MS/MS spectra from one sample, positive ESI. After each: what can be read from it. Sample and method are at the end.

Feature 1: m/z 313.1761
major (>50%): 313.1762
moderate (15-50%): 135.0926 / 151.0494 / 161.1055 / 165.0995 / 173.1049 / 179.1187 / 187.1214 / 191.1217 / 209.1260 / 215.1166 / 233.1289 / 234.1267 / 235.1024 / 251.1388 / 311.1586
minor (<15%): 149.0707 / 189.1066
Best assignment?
Candidate ion formulas, none certain: C15H25N2O5+, score 0.26. It comes off at 37 s.

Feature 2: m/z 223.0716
major (>50%): 108.0448 [C6H6NO+]
moderate (15-50%): 80.0497 [C5H6N+] / 111.0059 / 120.0429 / 132.0461 / 134.0588 [C8H8NO+ (loss of C2H3NO3)] / 135.0891 / 136.0733 / 139.0027 / 151.1209 / 160.0388 [C9H6NO2+ (loss of CH5NO2)]
minor (<15%): 109.0507 / 119.0588 / 121.0750 [C7H9N2+] / 136.0985 / 149.1066 / 163.1264 / 178.0503 [C9H8NO3+ (loss of CH3NO)]
Best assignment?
C10H11N2O4+; most likely C10H10N2O4 as [M+H]+. No structure assigned. Estimated probability 0.82. It comes off at 39 s.

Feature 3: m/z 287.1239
major (>50%): 94.0648 [C6H8N+] / 226.1076 [C11H16NO4+ (loss of CH3NO2)]
moderate (15-50%): 108.0448 [C6H6NO+] / 120.0779 / 128.0694 [C6H10NO2+] / 135.0917 [C8H11N2+] / 137.0714 [C7H9N2O+] / 148.0737 / 154.0818 / 162.0950 / 179.0813 [C9H11N2O2+] / 187.0843 / 191.0791 / 208.0959 [C11H14NO3+ (loss of CH5NO3)] / 227.1075 / 244.1097 / 269.1104 / 285.1735
Annotation?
C12H19N2O6+; most likely C12H18N2O6 as [M+H]+. No structure assigned. Estimated probability 0.87. It comes off at 39 s.

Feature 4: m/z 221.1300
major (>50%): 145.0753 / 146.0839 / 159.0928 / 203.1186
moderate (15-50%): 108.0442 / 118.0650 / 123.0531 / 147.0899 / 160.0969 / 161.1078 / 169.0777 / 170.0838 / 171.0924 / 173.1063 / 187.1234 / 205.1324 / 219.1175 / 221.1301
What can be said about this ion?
Neutral losses: H2O to 203.1186, C2H4O2 to 161.1078. Candidate ion formulas, none certain: C12H17N2O2+, score 0.54. Assuming C12H17N2O2+: assigned ions: 203.1186 C12H15N2O+, 173.1063 C11H13N2+, 171.0924 C11H11N2+, 161.1078 C10H13N2+, 159.0928 C10H11N2+, 145.0753 C9H9N2+, 118.0650 C8H8N+, 108.0442 C6H6NO+. It comes off at 86 s.

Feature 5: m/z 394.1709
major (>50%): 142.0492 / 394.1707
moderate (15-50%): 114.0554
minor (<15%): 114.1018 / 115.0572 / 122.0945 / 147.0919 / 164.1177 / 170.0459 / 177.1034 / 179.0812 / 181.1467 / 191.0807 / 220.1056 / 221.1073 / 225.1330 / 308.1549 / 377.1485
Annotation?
By mass alone: 114.1018 C5H12N3+, 114.0554 C5H8NO2+. It comes off at 87 s.

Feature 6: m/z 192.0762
major (>50%): 119.0592 [C7H7N2+ (loss of C2H3NO2)] / 146.0706 [C8H8N3+ (loss of CH2O2)] / 174.0657 [C9H8N3O+ (loss of H2O)]
minor (<15%): 92.0482 [C6H6N+] / 96.0779 / 104.0478 / 110.0647 / 120.0560 [C6H6N3+ (loss of C3H4O2)] / 120.0793 / 133.0415 / 138.0546 [C7H8NO2+ (loss of C2H2N2)] / 145.0756 / 147.0553 [C8H7N2O+ (loss of CH3NO)] / 148.1043 / 160.1016 / 163.0932 / 175.0687 / 175.1304
What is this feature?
C9H10N3O2+; most likely C9H9N3O2 as [M+H]+. No structure assigned. Estimated probability 0.88. It comes off at 126 s.

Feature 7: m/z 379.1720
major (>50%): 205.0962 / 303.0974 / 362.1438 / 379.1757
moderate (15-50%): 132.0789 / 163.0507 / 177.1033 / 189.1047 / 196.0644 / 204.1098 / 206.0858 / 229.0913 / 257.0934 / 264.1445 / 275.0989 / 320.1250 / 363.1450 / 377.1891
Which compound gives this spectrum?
Neutral losses: NH3 to 362.1438. It comes off at 122 s.

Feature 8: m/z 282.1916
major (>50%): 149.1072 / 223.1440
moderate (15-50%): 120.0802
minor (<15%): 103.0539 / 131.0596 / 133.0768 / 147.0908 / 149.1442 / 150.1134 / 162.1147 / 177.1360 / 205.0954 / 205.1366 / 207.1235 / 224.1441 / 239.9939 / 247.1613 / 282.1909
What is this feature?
By mass alone: 103.0539 C8H7+. It comes off at 121 s.

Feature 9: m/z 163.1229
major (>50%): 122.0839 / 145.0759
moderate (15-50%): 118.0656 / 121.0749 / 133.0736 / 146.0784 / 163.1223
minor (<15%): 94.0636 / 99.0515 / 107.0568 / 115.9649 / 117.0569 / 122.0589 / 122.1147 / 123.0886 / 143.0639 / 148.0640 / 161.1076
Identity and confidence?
C10H15N2+; most likely C10H14N2 as [M+H]+. No structure assigned. It comes off at 89 s.

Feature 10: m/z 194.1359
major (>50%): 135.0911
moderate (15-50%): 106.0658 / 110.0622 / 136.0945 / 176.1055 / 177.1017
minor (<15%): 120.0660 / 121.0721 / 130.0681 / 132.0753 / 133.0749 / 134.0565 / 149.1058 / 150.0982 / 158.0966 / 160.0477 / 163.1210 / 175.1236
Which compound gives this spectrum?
By mass alone: 120.0660 C4H10NO3+. It comes off at 80 s.

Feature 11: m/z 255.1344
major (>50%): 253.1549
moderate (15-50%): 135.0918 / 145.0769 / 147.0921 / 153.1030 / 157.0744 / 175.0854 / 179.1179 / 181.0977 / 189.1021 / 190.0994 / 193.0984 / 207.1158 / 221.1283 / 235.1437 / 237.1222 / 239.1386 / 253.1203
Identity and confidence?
Best ion formula, uncertain: C12H19N2O4+. It comes off at 32 s.

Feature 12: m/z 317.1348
major (>50%): 178.0865 [C10H12NO2+] / 194.0813 [C10H12NO3+] / 222.0758 [C11H12NO4+ (loss of C2H9NO3)]
moderate (15-50%): 150.0912 [C9H12NO+] / 166.0860 [C9H12NO2+] / 176.0703 [C10H10NO2+] / 204.0644 [C11H10NO3+] / 221.0920 [C11H13N2O3+ (loss of C2H8O4)] / 236.0911 [C12H14NO4+ (loss of CH7NO3)] / 246.0759 [C13H12NO4+ (loss of H9NO3)] / 264.0864 [C13H14NO5+ (loss of 2 H2O + NH3)]
minor (<15%): 136.0385 [C7H6NO2+] / 148.0747 [C9H10NO+] / 160.0400 [C9H6NO2+] / 160.0760 [C10H10NO+] / 195.0838 / 196.0957 [C10H14NO3+] / 203.0815 [C11H11N2O2+]
Annotation?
Best ion formula, uncertain: C13H21N2O7+. Estimated probability 0.61. It comes off at 41 s.

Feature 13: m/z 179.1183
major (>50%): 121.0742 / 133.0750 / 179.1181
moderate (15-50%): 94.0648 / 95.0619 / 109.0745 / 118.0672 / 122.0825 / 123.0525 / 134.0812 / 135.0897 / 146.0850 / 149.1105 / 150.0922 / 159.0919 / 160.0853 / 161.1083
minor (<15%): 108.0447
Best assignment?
The ion is C10H15N2O+. It comes off at 41 s.

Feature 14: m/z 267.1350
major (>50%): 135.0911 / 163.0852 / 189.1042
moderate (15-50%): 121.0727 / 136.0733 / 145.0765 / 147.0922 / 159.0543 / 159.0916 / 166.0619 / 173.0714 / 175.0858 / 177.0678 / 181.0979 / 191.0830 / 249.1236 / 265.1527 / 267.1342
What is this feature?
Neutral losses: H2O to 249.1236. By mass alone: 135.0911 C8H11N2+. It comes off at 36 s.

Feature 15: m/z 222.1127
major (>50%): 119.0732 [C8H9N+•] / 137.1068 / 158.0960 [C11H12N+ (loss of CH2O2 + H2O)]
moderate (15-50%): 118.0645 [C8H8N+] / 143.0726 [C10H9N+•] / 145.0746 / 146.0824 / 176.1060 [C11H14NO+ (loss of CH2O2)]
minor (<15%): 91.0534 [C7H7+] / 103.0537 [C8H7+] / 105.0671 / 115.0532 [C9H7+] / 120.0784 / 129.0681 / 130.0649 [C9H8N+ (loss of C3H8O3)] / 131.0821 / 159.0956 / 177.1106
Best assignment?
C12H16NO3+; most likely C12H15NO3 as [M+H]+. No structure assigned. This scan alone may not settle the call. Estimated probability 0.81. It comes off at 71 s.

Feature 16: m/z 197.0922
major (>50%): 136.0756 [C8H10NO+ (loss of CH3NO2)]
moderate (15-50%): 87.0451 [C4H7O2+] / 105.0756 / 106.0659 [C7H8N+ (loss of C2H5NO3)] / 118.0639 [C8H8N+ (loss of CH5NO3)] / 138.0826 / 162.0549 [C9H8NO2+ (loss of H2O + NH3)]
minor (<15%): 94.0279 [C5H4NO+] / 95.0322 / 108.0449 [C6H6NO+ (loss of C3H7NO2)] / 108.0828 / 117.0595 / 120.0074 / 132.0741 / 137.0777 / 148.0969 / 152.1057 / 161.1119
What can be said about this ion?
C9H13N2O3+; most likely C9H12N2O3 as [M+H]+. No structure assigned. Estimated probability 0.84. It comes off at 122 s.

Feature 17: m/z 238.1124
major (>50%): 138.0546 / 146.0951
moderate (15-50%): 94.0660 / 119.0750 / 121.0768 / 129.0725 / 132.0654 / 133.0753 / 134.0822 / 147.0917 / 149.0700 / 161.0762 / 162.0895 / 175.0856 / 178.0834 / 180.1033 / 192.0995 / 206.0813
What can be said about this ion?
By mass alone: 132.0654 C5H10NO3+, 94.0660 C6H8N+. It comes off at 75 s.

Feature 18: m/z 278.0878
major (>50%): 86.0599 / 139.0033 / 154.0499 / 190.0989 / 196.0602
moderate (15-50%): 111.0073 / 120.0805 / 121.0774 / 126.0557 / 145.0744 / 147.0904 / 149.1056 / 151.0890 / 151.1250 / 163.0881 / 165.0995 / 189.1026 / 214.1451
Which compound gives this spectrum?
By mass alone: 126.0557 C6H8NO2+, 120.0805 C8H10N+, 111.0073 C5H3O3+, 86.0599 C4H8NO+. It comes off at 34 s.

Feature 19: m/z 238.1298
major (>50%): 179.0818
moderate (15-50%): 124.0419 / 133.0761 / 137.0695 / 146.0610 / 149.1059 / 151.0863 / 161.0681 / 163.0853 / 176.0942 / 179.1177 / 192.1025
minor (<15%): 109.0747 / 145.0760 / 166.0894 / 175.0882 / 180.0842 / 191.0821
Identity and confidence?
Not annotated. It comes off at 89 s.

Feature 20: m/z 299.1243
major (>50%): 194.0818 [C10H12NO3+] / 205.1326 / 222.0766 [C11H12NO4+ (loss of C2H7NO2)]
moderate (15-50%): 147.0927 [C9H11N2+] / 148.0742 / 161.1043 / 165.1044 / 175.0854 [C10H11N2O+] / 176.1075 [C11H14NO+] / 178.0867 [C10H12NO2+] / 201.1053 / 203.1199 / 204.1492 / 205.1008 / 206.1382 / 236.0910 [C12H14NO4+ (loss of CH5NO2)] / 246.0782 / 281.1465
Annotation?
Best ion formula, uncertain: C13H19N2O6+. This scan alone may not settle the call. Estimated probability 0.80. It comes off at 43 s.

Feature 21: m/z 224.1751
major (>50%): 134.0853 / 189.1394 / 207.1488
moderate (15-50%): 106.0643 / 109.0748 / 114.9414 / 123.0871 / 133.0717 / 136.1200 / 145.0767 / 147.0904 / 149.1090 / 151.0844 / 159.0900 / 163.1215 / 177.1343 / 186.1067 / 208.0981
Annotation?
Neutral losses: NH3 to 207.1488. It comes off at 135 s.

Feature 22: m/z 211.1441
major (>50%): 135.0909 [C8H11N2+ (loss of C3H8O2)] / 211.1435 [precursor]
moderate (15-50%): 109.0766 [C6H9N2+] / 121.0776 / 133.0753 [C8H9N2+ (loss of C3H10O2)] / 136.0989 [C8H12N2+•] / 149.1084 [C9H13N2+ (loss of C2H6O2)] / 150.1151 [C9H14N2+•] / 163.1217 [C10H15N2+ (loss of CH4O2)] / 167.0806 [C8H11N2O2+ (loss of C3H8)] / 175.1210 / 193.1319 [C11H17N2O+ (loss of H2O)] / 194.1348 / 209.1281
minor (<15%): 122.0815 / 137.1067 [C8H13N2+ (loss of C3H6O2)] / 139.0489 [C6H7N2O2+ (loss of C5H12)] / 151.1210
Identity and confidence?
C11H19N2O2+; most likely C11H18N2O2 as [M+H]+. No structure assigned. Estimated probability 0.88. It comes off at 36 s.

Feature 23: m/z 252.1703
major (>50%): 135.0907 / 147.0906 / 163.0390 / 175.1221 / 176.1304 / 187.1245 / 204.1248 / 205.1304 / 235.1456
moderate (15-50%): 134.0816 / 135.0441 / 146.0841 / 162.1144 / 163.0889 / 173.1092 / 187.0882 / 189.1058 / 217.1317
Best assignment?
Best ion formula, uncertain: C13H22N3O2+. It comes off at 105 s.

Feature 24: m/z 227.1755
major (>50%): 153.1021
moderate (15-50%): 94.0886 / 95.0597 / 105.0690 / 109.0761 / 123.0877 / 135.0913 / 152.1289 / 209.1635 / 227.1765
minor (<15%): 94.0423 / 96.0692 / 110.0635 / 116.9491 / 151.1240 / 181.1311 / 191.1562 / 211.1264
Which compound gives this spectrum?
C12H23N2O2+; most likely C12H22N2O2 as [M+H]+. No structure assigned. It comes off at 152 s.

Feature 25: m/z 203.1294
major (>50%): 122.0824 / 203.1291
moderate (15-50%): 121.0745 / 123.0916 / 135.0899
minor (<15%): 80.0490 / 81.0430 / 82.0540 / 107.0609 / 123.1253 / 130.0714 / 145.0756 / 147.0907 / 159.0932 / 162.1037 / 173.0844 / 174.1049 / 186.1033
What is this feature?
The ion is C11H15N4+. This scan alone may not settle the call. It comes off at 126 s.

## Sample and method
Organism or sample type: Solanum tuberosum
Mass spectrometer: maXis Impact
Material: potato tuber
Method: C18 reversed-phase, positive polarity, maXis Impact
Treatment: Chips
Strain: Atlantic
Flesh color: White
Data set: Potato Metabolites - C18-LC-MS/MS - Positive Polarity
